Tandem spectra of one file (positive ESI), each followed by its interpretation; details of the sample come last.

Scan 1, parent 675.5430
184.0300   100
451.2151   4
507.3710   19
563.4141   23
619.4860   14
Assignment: Tentative composition C37H76N2O6P+. Estimated probability 0.65. Retention 27.6 min.

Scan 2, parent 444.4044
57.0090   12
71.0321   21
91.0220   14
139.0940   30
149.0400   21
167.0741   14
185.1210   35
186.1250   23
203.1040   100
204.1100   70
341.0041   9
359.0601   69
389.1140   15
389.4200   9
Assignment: Tentative composition C26H54NO4+. Some main peaks are unassigned, so the spectrum may be mixed. Retention 27.6 min.

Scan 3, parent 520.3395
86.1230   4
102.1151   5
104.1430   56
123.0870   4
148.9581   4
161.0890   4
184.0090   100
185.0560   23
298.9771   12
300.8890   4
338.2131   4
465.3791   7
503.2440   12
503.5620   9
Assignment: Tentative composition C26H51NO7P+. This scan alone may not settle the call. Retention 27.6 min.

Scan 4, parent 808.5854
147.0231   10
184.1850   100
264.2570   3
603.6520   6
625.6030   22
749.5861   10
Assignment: Tentative composition C46H83NO8P+. Some main peaks are unassigned, so the spectrum may be mixed. Retention 27.6 min.

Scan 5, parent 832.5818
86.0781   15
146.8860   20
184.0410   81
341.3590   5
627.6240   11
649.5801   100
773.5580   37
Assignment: Likely formula C46H84NO8P ([M+Na]+, ion C46H84NNaO8P+). Likely class: Glycerophospholipids. This scan alone may not settle the call. Estimated probability 0.90. Retention 27.5 min.

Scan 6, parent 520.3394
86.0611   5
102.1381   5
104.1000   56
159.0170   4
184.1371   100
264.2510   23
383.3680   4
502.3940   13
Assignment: Tentative composition C26H51NO7P+. This scan alone may not settle the call. Estimated probability 0.72. Retention 27.5 min.

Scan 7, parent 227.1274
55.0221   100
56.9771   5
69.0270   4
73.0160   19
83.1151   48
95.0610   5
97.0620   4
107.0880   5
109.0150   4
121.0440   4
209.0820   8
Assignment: Tentative composition C12H19O4+. This scan alone may not settle the call. Some main peaks are unassigned, so the spectrum may be mixed. Retention 27.6 min.

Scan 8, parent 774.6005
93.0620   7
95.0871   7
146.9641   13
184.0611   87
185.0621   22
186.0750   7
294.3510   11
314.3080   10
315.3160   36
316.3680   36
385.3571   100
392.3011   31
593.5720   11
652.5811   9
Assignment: Likely the lipid PA 40:2 (C43H81O8P, [M+NH4]+). Retention 27.6 min.

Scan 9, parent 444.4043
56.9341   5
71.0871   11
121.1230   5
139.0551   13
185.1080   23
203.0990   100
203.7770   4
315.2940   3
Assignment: Composition C26H54NO4+; not identified further. This scan alone may not settle the call. Some main peaks are unassigned, so the spectrum may be mixed. Retention 27.5 min.

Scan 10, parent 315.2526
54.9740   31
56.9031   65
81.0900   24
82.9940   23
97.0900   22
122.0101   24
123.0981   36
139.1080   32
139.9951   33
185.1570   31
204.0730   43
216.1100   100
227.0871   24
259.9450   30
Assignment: Tentative composition C18H35O4+. This scan alone may not settle the call. Some main peaks are unassigned, so the spectrum may be mixed. Retention 27.6 min.

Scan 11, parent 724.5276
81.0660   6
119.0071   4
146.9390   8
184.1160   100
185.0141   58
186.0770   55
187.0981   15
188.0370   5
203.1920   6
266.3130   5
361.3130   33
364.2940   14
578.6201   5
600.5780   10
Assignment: Tentative composition C41H75NO7P+. This scan alone may not settle the call. Retention 27.6 min.

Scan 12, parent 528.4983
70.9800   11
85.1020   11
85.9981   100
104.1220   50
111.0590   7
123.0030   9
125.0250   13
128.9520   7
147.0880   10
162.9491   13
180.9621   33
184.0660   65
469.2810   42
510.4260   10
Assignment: Tentative composition C32H66NO4+. Retention 27.5 min.

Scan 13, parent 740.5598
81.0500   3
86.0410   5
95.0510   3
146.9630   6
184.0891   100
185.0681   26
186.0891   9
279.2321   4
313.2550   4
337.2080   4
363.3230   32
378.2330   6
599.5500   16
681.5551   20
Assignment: Tentative composition C42H79NO7P+. Estimated probability 0.57. Retention 27.6 min.
Peak assignments: 681.5551 C41H78O5P+; 599.5500 C37H76O3P+; 186.0891 C5H17NO4P+; 185.0681 C8H11NO4+•

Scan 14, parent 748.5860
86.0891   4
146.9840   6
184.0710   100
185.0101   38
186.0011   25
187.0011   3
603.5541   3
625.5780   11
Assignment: Tentative composition C41H83NO8P+. Retention 27.6 min.

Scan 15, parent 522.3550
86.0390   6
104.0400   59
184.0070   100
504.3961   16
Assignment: Tentative composition C26H53NO7P+. This scan alone may not settle the call. Retention 27.5 min.

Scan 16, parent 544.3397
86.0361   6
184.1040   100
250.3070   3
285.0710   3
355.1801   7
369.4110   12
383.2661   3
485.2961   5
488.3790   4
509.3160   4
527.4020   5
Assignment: Tentative composition C26H52NNaO7P+. Another ion of the same compound would help confirm this. Some main peaks are unassigned, so the spectrum may be mixed. Retention 27.5 min.

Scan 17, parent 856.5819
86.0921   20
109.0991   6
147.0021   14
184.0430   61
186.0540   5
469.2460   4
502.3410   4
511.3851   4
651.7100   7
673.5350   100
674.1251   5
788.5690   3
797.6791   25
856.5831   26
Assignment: Composition C48H84NNaO8P+; not identified further. Another ion of the same compound would help confirm this. Retention 27.6 min.

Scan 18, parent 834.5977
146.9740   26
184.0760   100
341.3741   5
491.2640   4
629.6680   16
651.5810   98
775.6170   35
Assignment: Likely the lipid PC 40:6 (C48H84NO8P, [M+H]+). This scan alone may not settle the call. Estimated probability 0.86. Retention 27.5 min.
Peak assignments: 651.5810 C41H80O3P+; 184.0760 C12H10NO+

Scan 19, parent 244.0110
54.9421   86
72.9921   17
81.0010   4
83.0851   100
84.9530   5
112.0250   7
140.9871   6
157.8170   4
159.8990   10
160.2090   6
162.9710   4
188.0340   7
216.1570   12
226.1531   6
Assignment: Unassigned. Retention 27.6 min.

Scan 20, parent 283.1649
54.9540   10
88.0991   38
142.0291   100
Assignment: Tentative composition C14H23N2O4+. This scan alone may not settle the call. Estimated probability 0.72. Retention 27.5 min.
Possible structures for C7H11NO2 [2M+H]+ (probability): 1-morpholin-4-ylprop-2-en-1-one, C=CC(=O)N1CCOCC1 0.24; not listed 0.76

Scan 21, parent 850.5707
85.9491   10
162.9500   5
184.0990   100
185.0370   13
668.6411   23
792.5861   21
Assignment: Tentative composition C49H82NNaO7P+. Another ion of the same compound would help confirm this. Estimated probability 0.52. Retention 27.5 min.

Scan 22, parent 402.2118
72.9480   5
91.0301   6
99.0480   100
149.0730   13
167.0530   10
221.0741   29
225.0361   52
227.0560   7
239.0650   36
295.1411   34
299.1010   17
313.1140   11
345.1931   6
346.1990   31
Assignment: Likely siloxane background ion. This scan alone may not settle the call. Estimated probability 0.93. Retention 27.6 min.

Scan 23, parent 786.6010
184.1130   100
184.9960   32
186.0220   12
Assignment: Tentative composition C44H85NO8P+. Retention 27.5 min.

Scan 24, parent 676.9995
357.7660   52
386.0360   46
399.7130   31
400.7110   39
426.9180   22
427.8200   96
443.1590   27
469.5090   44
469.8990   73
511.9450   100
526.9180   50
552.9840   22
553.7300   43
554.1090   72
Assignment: Likely inorganic or metal-containing ion. Estimated probability 0.65. Retention 27.5 min.

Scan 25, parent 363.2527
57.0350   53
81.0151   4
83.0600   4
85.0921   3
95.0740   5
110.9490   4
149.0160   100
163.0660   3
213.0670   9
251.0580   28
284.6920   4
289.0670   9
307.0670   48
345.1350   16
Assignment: Tentative composition C22H35O4+. Some main peaks are unassigned, so the spectrum may be mixed. Retention 27.6 min.

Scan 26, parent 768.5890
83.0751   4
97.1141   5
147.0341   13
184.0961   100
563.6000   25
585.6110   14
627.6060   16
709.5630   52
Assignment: Tentative composition C44H83NO7P+. Likely class: Glycerophospholipids. This scan alone may not settle the call. Estimated probability 0.75. Retention 27.6 min.
Peak assignments: 627.6060 C43H79O2+; 184.0961 C9H14NO3+

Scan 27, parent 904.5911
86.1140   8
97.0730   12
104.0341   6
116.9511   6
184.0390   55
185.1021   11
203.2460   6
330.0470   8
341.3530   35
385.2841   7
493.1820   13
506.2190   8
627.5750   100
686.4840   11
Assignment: Tentative composition C47H87NO13P+. This scan alone may not settle the call. Retention 27.6 min.

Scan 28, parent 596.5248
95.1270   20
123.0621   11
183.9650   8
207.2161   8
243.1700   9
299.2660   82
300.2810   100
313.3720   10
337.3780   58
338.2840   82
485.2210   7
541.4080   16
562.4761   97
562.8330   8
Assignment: Tentative composition C36H70NO5+. This scan alone may not settle the call. Retention 27.5 min.

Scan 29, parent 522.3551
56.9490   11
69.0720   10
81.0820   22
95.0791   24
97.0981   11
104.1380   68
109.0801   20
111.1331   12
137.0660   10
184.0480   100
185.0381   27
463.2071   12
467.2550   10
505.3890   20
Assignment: Tentative composition C26H53NO7P+. Some main peaks are unassigned, so the spectrum may be mixed. Retention 27.5 min.

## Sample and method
Organism: Homo sapiens
Mass spectrometer: Orbitrap Eclipse
Study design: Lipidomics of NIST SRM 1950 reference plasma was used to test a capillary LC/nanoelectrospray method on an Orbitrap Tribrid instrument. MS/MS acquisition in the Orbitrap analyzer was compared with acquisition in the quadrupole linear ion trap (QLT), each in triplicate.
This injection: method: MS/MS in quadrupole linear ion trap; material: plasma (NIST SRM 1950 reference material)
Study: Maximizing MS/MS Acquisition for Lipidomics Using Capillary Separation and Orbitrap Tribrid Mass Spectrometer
Keywords: lipidomics, nanoLC, tribrid instrument
